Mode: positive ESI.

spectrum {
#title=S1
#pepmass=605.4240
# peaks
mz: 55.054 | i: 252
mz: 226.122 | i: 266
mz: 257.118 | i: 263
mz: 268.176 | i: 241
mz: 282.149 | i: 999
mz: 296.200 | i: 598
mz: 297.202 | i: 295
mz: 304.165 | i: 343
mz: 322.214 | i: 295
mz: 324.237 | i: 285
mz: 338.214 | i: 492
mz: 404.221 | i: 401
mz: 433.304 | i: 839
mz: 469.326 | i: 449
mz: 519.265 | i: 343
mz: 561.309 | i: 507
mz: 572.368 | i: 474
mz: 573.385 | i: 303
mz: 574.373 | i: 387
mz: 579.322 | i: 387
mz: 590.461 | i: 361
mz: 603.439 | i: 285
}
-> Neutral losses: CH5N to 574.373. Fragments with one fitting formula: 55.054 C4H7+. No confident formula. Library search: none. It comes off at 719 s.

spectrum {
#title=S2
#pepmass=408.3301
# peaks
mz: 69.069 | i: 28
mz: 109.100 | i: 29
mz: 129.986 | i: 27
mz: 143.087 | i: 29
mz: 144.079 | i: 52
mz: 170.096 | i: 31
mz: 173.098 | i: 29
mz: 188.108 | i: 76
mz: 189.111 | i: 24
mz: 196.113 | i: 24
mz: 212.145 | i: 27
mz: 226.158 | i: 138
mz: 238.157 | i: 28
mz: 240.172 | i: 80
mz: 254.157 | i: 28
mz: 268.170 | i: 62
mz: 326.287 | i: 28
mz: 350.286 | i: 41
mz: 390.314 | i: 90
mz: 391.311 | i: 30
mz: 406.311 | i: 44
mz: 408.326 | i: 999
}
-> Neutral losses: H2O to 390.314. Fragments with one fitting formula: 170.096 C12H12N+, 69.069 C5H9+. No confident formula. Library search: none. It comes off at 734 s.

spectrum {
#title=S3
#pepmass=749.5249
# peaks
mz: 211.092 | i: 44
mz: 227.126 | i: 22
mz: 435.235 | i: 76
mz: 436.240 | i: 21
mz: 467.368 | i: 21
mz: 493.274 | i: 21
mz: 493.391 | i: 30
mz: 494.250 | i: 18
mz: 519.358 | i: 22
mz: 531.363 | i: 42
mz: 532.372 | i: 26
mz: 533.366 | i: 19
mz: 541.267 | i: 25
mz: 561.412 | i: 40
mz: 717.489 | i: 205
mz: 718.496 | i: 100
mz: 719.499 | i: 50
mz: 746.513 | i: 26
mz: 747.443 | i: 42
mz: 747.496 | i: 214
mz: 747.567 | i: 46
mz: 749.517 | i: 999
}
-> Neutral losses: CH4O to 717.489. No confident formula. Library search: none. It comes off at 710 s.

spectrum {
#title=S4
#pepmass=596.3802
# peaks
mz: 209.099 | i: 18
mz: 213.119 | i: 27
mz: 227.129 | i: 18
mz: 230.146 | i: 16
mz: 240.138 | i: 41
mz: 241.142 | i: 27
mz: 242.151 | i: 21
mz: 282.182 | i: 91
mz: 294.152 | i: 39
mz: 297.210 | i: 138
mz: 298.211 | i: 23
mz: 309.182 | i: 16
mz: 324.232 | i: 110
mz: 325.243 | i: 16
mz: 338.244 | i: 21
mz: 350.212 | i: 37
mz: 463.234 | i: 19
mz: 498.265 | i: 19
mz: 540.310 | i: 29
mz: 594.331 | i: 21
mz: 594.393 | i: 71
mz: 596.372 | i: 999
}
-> Neutral losses: C4H8 to 540.310. No confident formula. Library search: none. It comes off at 720 s.

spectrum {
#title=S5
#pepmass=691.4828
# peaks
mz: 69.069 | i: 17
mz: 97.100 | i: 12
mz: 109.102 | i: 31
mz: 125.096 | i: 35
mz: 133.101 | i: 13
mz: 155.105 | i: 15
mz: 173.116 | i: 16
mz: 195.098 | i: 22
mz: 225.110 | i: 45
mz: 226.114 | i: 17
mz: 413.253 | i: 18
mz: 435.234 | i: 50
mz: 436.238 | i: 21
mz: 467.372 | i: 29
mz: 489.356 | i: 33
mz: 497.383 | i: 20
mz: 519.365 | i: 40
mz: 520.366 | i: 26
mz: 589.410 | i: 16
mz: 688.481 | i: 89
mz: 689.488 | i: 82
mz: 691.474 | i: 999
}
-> Fragments with one fitting formula: 125.096 C8H13O+, 97.100 C7H13+, 69.069 C5H9+. No confident formula. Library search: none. It comes off at 712 s.

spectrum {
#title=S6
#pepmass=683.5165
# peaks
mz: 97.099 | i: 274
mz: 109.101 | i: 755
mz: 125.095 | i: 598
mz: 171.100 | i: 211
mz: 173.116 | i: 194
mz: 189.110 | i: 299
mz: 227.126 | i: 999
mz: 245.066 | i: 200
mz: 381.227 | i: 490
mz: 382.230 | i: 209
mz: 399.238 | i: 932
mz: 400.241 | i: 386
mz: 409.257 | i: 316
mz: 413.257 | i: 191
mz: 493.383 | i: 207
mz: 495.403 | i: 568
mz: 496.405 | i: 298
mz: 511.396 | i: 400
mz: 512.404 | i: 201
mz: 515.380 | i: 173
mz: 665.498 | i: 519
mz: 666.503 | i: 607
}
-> Neutral losses: H2O to 665.498. Fragments with one fitting formula: 109.101 C8H13+. No confident formula. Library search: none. It comes off at 713 s.

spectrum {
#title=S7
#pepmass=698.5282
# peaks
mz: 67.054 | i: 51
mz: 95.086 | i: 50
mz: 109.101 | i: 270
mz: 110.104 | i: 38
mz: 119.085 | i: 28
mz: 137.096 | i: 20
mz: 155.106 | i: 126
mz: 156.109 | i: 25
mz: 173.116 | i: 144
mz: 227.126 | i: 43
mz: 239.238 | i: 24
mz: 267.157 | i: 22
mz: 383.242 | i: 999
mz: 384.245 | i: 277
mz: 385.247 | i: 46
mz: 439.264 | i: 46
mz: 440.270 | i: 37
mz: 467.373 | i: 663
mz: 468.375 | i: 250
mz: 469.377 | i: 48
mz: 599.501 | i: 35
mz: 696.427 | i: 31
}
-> Fragments with one fitting formula: 109.101 C8H13+, 95.086 C7H11+, 67.054 C5H7+. No confident formula. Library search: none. It comes off at 707 s.

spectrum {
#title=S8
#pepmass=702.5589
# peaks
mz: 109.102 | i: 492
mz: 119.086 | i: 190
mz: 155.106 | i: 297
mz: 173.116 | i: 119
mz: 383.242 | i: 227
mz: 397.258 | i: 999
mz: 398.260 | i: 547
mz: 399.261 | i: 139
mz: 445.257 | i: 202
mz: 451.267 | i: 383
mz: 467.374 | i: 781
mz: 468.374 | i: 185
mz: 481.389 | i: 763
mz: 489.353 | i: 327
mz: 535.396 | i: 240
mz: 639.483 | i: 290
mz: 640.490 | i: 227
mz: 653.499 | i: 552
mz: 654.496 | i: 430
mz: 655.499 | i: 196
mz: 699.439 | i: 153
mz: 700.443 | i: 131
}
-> Best ion formula, uncertain: C39H76NO9+. This ion alone may not settle the call. It comes off at 731 s.
Annotated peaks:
  109.102 = C8H13+
  119.086 = C9H11+
  155.106 = C9H15O2+
  173.116 = C9H17O3+
  383.242 = C21H35O6+
  467.374 = C28H51O5+
  481.389 = C29H53O5+
  639.483 = C37H67O8+ (C2H9NO lost)
  640.490 = C37H68O8+•
  653.499 = C38H69O8+ (CH7NO lost)
  654.496 = C37H68NO8+ (C2H8O lost)

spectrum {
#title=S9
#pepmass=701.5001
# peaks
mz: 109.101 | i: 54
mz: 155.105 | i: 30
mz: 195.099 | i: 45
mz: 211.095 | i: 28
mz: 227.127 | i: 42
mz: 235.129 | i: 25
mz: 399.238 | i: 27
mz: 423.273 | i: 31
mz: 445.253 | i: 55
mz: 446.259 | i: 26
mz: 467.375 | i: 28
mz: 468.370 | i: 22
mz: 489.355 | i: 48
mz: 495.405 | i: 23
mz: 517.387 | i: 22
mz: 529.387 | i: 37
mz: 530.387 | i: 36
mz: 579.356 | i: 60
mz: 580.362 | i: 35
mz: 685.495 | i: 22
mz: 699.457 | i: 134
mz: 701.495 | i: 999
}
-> Fragments with one fitting formula: 109.101 C8H13+. No confident formula. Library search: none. It comes off at 718 s.

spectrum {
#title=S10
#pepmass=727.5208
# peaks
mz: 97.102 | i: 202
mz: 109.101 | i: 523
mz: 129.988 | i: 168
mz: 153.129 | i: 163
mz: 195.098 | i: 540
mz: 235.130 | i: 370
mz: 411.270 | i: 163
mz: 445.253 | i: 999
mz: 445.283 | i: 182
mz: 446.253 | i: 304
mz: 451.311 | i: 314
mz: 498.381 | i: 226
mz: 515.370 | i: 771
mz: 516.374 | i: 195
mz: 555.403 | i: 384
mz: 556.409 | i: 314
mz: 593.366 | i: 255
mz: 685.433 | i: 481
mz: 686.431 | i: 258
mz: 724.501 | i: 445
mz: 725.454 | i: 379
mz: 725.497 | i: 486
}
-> Fragments with one fitting formula: 109.101 C8H13+, 97.102 C7H13+. No confident formula. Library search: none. It comes off at 722 s.

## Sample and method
Organism or sample type: Stachybotrys
Mass spectrometer: Xevo G2 Q-Tof
Treatment: SAHA (HDAC inhibitor)
Dataset: Stachybotrys at
